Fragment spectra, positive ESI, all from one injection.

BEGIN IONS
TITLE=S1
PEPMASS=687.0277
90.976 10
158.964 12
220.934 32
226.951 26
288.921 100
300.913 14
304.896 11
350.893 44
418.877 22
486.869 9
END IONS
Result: Likely inorganic or metal-containing ion. Observed at 0.2 min.

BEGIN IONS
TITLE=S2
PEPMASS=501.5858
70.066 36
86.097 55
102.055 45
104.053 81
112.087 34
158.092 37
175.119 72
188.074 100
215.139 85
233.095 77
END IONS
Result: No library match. Formula: undetermined. Low-mass fragments fit 158.092 C6H12N3O2+, 112.087 C5H10N3+, 102.055 C4H8NO2+, 86.097 C5H12N+, 70.066 C4H8N+. Observed at 3.4 min.

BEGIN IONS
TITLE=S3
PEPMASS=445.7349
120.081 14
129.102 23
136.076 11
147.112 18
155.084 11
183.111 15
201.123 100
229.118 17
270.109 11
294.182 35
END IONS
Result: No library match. Formula: undetermined. Low-mass fragments fit 147.112 C6H15N2O2+, 129.102 C6H13N2O+, 120.081 C8H10N+. Observed at 3.9 min.

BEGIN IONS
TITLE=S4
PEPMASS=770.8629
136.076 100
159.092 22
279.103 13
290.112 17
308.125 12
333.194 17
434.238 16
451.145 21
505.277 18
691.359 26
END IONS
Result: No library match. Formula: undetermined. Low-mass fragments fit 159.092 C10H11N2+, 136.076 C8H10NO+. Observed at 4.5 min.

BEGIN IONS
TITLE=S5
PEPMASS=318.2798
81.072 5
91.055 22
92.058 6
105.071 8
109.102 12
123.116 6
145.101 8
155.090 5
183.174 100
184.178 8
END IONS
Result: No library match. Candidate ion formulas, none certain: C21H36NO+ (score 0.39, explains 30%). Low-mass fragments fit 145.101 C11H13+. Observed at 6.0 min.

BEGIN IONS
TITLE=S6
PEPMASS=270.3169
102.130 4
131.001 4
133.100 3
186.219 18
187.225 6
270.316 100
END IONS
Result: Ion formula C18H40N+; adduct and structure open. A better scan would help confirm this. Observed at 6.6 min.

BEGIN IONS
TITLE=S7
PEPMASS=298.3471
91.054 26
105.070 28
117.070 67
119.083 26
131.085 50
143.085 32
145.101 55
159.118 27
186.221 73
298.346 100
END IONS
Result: Ion formula probably C20H44N+. Observed at 7.0 min.

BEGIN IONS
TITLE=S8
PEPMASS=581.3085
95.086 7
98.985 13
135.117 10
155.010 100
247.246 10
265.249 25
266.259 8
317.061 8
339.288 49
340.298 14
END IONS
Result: A weak lead: LPI 18:1, C27H51O12P, [M+H-H2O]+. Observed at 7.0 min.

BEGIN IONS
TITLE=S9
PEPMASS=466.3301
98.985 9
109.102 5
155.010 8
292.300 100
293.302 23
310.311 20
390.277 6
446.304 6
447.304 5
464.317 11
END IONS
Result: Probably LPE O-18:1, C23H48NO6P, as [M+H]+. Observed at 7.3 min.

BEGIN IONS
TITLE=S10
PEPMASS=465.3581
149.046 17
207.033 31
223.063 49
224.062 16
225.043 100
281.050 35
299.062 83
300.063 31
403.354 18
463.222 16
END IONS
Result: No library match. Formula: undetermined. Observed at 8.3 min.

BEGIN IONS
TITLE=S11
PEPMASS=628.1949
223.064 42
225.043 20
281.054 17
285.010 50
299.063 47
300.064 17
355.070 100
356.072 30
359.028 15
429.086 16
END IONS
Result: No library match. Formula: undetermined. Observed at 9.5 min.

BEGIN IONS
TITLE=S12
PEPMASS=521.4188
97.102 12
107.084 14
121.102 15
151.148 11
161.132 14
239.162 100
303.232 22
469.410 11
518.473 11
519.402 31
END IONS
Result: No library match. Formula: undetermined. Low-mass fragments fit 161.132 C12H17+, 151.148 C11H19+. Observed at 9.6 min.

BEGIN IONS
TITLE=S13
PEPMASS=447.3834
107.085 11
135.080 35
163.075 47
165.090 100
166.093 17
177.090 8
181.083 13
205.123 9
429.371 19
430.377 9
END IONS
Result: Ion formula probably C29H51O3+. Another ion of the same compound would help confirm this. Observed at 10.9 min.

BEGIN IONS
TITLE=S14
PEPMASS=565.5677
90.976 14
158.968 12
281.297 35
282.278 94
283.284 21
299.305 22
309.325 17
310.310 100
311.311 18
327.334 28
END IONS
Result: Ion formula probably C36H73N2O2+. The call may need more than this one scan. Observed at 13.1 min.
Chance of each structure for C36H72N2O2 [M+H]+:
  N-[2-(hexadecanoylamino)ethyl]octadecanamide, CCCCCCCCCCCCCCCCCC(=O)NCCNC(=O)CCCCCCCCCCCCCCC 0.11
  CCCCCCCCCCCCCCCC(=O)NCCN(CC)C(=O)CCCCCCCCCCCCCCC (in silico) 0.05
  something else 0.84

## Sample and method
Species: Homo sapiens
MS platform: maXis
Study design: Plasma from people with and without HIV, with and without major depressive disorder (MDD), was analysed to test a low-biomass protocol. Groups cross HIV status, AIDS status and MDD history, with extraction blanks run on two plates.
Clinical group: HIV-, Never MDD
Material: blood plasma
Title: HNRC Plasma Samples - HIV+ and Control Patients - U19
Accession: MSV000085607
